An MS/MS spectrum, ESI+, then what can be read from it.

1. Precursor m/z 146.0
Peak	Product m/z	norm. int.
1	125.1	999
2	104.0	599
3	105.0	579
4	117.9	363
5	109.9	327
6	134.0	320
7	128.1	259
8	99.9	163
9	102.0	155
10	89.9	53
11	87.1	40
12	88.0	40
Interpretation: Likely inorganic or metal-containing ion. (p = 0.65). RT 1.2 min.

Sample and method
Organism listed for the study: Coral reef sea water
Acquired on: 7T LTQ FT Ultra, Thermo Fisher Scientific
Method: reverse phase LC, positive ESI, FT-ICR
Material: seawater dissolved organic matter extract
Treatment: off reef seawater
Setting: near-shore hard bottom reef
Study: MetaboLights MTBLS281 - GNPS Sponge exhalent seawater contains a unique chemical profile of dissolved organic matter
Repository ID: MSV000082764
